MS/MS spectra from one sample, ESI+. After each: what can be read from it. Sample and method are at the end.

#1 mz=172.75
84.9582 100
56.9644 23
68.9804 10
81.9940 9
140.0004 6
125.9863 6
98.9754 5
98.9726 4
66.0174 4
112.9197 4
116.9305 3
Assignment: Reads as inorganic or metal-containing ion. tR 2.3 min.

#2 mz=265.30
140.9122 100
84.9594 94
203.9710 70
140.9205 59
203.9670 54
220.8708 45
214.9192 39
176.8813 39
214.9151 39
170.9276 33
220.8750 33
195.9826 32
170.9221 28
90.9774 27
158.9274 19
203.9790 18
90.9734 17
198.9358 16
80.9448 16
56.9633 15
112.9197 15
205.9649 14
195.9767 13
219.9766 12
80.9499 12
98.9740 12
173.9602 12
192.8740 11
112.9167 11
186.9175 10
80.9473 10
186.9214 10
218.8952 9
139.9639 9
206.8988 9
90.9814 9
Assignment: Reads as inorganic or metal-containing ion. tR 2.3 min.

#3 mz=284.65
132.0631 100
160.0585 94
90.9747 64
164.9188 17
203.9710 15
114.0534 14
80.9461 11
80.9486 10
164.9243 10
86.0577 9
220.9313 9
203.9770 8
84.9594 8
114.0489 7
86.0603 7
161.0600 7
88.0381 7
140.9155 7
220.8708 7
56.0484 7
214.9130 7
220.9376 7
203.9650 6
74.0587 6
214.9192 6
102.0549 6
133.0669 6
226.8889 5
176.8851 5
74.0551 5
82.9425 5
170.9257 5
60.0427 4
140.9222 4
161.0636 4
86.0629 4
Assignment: Reads as inorganic or metal-containing ion. tR 2.3 min.

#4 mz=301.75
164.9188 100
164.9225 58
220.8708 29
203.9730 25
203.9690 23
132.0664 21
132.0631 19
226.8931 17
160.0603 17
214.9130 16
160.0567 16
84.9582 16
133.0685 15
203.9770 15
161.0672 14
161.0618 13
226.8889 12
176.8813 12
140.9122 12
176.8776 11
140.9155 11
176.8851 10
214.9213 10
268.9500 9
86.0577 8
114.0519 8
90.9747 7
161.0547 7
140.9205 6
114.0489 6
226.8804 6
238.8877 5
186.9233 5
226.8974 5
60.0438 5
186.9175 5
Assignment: Reads as inorganic or metal-containing ion. tR 2.3 min.

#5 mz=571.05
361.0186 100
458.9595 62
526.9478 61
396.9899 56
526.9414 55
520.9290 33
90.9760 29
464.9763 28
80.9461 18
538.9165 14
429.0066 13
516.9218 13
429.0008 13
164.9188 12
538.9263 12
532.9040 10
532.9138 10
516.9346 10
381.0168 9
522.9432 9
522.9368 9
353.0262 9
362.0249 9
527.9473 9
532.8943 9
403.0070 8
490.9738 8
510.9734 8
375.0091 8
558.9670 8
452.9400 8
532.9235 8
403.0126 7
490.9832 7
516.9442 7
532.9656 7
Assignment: Reads as inorganic or metal-containing ion. tR 2.3 min.

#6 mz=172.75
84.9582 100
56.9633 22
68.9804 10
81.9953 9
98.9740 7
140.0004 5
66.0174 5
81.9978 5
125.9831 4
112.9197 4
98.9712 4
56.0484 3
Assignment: Reads as inorganic or metal-containing ion. tR 2.3 min.

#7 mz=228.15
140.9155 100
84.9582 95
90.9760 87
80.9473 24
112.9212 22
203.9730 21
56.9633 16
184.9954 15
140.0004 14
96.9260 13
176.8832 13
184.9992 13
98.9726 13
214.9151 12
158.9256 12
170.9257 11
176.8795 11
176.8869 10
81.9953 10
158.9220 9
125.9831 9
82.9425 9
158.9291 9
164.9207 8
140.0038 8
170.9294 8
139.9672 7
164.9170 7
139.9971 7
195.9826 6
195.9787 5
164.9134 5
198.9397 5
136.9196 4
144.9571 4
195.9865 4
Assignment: Reads as inorganic or metal-containing ion. tR 2.3 min.

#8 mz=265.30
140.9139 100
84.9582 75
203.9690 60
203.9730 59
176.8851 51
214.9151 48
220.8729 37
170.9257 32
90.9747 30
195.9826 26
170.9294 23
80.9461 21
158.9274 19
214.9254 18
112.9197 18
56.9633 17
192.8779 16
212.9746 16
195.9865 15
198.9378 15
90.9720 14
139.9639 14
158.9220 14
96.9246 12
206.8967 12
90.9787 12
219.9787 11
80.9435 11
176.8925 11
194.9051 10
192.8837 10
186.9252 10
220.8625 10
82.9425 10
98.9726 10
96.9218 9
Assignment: Reads as inorganic or metal-containing ion. A better scan would help confirm this. tR 2.3 min.

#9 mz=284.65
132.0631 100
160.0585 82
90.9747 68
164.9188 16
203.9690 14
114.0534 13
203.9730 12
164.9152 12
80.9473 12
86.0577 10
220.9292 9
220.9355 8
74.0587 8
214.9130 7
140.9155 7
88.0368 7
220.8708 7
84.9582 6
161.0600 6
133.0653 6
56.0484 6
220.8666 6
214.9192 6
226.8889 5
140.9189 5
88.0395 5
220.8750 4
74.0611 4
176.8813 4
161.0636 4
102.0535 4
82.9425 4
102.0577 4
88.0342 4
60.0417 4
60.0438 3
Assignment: Reads as inorganic or metal-containing ion. tR 2.3 min.

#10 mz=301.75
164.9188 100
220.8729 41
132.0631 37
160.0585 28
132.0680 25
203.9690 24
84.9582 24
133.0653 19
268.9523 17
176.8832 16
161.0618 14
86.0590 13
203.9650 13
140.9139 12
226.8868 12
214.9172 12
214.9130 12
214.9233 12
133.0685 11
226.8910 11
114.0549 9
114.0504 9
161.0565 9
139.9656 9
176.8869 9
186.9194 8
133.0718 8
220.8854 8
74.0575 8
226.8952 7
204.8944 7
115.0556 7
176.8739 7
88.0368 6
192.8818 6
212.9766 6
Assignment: Reads as inorganic or metal-containing ion. A better scan would help confirm this. tR 2.3 min.

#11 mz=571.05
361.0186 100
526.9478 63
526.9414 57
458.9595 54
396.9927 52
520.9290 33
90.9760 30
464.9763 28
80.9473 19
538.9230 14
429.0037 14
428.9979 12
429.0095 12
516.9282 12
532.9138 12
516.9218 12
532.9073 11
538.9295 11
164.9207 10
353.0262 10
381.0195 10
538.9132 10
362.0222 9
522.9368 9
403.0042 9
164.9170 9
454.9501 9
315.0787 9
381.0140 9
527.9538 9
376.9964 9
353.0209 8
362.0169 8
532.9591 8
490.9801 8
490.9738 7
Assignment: Reads as inorganic or metal-containing ion. tR 2.3 min.

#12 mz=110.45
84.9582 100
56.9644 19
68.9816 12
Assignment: Reads as inorganic or metal-containing ion. tR 2.3 min.

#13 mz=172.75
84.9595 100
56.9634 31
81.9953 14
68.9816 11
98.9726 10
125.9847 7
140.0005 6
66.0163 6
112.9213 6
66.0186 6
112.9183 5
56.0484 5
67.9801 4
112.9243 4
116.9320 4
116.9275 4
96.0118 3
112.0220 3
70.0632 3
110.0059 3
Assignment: Reads as inorganic or metal-containing ion. tR 2.3 min.

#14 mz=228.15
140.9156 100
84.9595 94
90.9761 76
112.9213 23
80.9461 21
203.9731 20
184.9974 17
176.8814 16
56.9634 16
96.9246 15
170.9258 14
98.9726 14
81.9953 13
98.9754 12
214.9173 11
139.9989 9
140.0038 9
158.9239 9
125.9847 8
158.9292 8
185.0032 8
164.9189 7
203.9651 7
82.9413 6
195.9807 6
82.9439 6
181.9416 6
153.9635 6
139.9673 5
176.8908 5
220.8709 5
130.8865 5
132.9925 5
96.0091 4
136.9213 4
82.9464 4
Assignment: Reads as inorganic or metal-containing ion. tR 2.3 min.

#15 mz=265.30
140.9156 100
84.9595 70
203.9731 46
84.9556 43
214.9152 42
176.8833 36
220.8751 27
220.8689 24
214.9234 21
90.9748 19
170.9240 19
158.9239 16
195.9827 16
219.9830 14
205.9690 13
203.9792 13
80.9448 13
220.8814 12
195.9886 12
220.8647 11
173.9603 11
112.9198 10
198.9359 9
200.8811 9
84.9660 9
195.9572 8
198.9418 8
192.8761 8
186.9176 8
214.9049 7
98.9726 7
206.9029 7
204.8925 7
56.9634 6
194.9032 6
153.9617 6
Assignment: Reads as inorganic or metal-containing ion. tR 2.3 min.

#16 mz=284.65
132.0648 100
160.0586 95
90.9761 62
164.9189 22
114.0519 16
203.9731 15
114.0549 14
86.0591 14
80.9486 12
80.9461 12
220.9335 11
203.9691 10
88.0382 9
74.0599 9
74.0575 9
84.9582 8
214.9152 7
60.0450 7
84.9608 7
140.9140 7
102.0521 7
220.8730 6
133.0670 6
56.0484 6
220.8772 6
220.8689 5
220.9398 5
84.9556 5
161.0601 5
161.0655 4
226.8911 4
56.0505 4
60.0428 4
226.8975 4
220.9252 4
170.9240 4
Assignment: Reads as inorganic or metal-containing ion. tR 2.3 min.

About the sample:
Species named by the depositors: Water
Preparation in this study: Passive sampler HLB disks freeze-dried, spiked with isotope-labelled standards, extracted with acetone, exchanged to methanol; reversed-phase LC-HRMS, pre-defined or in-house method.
Material: drinking water passive sampler extract
Method: in-house method, reversed-phase LC-HRMS
Tags: Network
